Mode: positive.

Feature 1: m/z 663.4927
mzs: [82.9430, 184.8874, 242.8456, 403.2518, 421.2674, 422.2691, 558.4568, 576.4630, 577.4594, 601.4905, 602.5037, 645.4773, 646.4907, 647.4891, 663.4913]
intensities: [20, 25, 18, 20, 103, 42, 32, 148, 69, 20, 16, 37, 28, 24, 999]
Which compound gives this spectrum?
The ion is C36H68N2NaO7+. This scan alone may not settle the call. tR 589 s.

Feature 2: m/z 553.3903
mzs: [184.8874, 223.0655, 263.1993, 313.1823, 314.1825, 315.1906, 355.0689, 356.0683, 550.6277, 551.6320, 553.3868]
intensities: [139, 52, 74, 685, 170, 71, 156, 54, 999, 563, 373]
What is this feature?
Ion formula probably C30H58NaO5S+. This scan alone may not settle the call. Some main peaks are unassigned, so the spectrum may be mixed. tR 590 s.

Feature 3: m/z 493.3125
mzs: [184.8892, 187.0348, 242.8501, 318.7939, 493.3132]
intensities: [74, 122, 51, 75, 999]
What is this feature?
Ion formula probably C26H46NaO7+. This ion alone may not settle the call. tR 591 s.

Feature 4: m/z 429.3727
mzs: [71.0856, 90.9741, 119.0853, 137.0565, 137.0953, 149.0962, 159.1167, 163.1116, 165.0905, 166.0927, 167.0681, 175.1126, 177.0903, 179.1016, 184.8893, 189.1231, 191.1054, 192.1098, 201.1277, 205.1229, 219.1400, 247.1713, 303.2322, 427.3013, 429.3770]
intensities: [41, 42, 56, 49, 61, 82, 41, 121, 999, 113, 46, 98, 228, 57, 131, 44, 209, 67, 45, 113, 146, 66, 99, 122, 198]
ann: ["C5H11+", null, "C9H11+", null, "C9H13O+", "C10H13O+", "C12H15+", "C11H15O+", "C10H13O2+", null, null, null, "C11H13O2+", null, null, null, "C12H15O2+", null, null, null, null, null, null, null, null]
What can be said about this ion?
The ion is C29H49O2+. Class: Prenol lipids. This scan alone may not settle the call. tR 592 s.
Possible structures for C29H48O2 [M+H]+ (probability): C=C(C)CCCC(C)CCCC(C)CCCC1(C)CCc2c(C)c(O)c(C)c(C)c2O1, p=30%; C=C(C)C(CCC(C)CCCC(C)C)CCC1(C)CCc2c(C)c(O)c(C)c(C)c2O1, p=3%; not listed, p=67%

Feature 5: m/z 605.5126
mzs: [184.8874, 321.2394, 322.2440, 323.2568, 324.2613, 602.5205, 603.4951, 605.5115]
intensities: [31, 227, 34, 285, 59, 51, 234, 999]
ann: [null, "C18H34NaO3+", null, "C20H35O3+", null, null, null, "C36H70NaO5+ precursor"]
Which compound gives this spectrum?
C36H70NaO5+; most likely C36H70O5 as [M+Na]+. No structure assigned. This ion alone may not settle the call. tR 612 s.

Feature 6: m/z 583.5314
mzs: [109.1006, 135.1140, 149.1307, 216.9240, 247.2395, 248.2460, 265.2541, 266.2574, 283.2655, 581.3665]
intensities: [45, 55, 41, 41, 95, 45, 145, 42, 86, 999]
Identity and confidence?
Ion formula probably C36H71O5+. This scan alone may not settle the call. Some main peaks are unassigned, so the spectrum may be mixed. tR 612 s.

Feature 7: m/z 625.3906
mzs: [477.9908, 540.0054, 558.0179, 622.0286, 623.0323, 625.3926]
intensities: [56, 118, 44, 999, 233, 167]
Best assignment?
Ion formula probably C32H58NaO10+. This ion alone may not settle the call. Some main peaks are unassigned, so the spectrum may be mixed. tR 616 s.

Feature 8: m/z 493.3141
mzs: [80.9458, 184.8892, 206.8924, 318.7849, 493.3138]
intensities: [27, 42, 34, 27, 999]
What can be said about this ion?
Ion formula probably C26H46NaO7+. This ion alone may not settle the call. tR 621 s.

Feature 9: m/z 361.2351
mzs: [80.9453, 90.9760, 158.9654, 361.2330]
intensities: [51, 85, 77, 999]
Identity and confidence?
Ion formula probably C20H34NaO4+. This scan alone may not settle the call. tR 643 s.

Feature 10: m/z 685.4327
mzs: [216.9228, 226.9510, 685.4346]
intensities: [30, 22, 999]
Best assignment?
Ion formula probably C42H63NaO4P+. This ion alone may not settle the call. tR 650 s.

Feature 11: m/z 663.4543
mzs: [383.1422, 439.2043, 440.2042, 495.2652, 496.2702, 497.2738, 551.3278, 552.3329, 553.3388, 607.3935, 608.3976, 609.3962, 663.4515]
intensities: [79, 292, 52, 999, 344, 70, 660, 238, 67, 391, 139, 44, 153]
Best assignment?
[M+H]+ of C42H63O4P, probably Tris(2,4-di-tert-butylphenyl)phosphate, CC(C)(C)c1ccc(OP(=O)(Oc2ccc(C(C)(C)C)cc2C(C)(C)C)Oc2ccc(C(C)(C)C)cc2C(C)(C)C)c(C(C)(C)C)c1. tR 653 s.

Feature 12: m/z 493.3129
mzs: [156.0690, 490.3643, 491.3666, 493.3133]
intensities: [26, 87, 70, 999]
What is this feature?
The ion is C26H46NaO7+. This ion alone may not settle the call. tR 653 s.

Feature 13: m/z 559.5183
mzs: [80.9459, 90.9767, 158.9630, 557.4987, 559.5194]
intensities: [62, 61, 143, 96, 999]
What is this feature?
Reads as inorganic or metal-containing ion. tR 668 s.

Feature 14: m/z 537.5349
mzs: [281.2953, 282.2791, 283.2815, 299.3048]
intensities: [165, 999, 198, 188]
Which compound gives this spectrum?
The ion is C34H69N2O2+. This scan alone may not settle the call. tR 680 s.

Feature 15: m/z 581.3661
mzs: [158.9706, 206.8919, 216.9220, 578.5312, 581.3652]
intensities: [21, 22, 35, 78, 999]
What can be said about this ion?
Ion formula probably C30H54NaO9+. This ion alone may not settle the call. tR 691 s.

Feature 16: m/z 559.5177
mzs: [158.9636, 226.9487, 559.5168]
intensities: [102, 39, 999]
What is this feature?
Reads as inorganic or metal-containing ion. This scan alone may not settle the call. tR 711 s.

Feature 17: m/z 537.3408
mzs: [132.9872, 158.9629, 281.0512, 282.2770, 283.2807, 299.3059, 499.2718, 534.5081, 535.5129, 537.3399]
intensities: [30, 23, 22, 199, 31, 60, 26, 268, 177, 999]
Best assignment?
Ion formula probably C30H49O8+. This scan alone may not settle the call. tR 712 s.

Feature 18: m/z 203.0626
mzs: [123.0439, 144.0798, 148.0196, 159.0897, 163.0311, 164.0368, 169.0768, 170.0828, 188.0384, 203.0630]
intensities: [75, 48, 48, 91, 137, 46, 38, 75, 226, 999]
ann: [null, "C10H10N+", null, null, "C8H7N2S+", null, null, "C11H10N2+•", "C10H8N2S+•", "C11H11N2S+ precursor"]
Identity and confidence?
C11H11N2S+; most likely C11H10N2S as [M+H]+. No structure assigned. Class: Benzimidazoles. tR 724 s.
Possible structures (probability): 1,6-dimethyl-[1,3]thiazolo[3,2-a]benzimidazole, Cc1ccc2c(c1)nc1scc(C)n12 as [M+H]+, p=27%; 1,4-dimethyl-[1,3]thiazolo[3,2-a]benzimidazol-4-ium, Cc1csc2n1c1ccccc1[n+]2C as [M]+, p=15%; Cc1ccc2nc3scc(C)n3c2c1 as [M+H]+ (in silico), p=10%; not listed, p=48%

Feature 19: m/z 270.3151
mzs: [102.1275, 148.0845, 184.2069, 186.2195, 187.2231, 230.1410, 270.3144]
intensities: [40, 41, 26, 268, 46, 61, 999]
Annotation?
The ion is C18H40N+. This scan alone may not settle the call. tR 728 s.

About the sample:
Organism or sample type: Homo sapiens
Instrument: maXis
Preparation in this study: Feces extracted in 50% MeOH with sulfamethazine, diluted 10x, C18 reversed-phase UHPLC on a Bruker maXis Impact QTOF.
This injection: method: C18 RP-UHPLC, Bruker maXis Impact; treatment: no buffer; clinical group: HIV infection with opioid and methamphetamine addiction; extract: 50% methanol; material: feces
Title: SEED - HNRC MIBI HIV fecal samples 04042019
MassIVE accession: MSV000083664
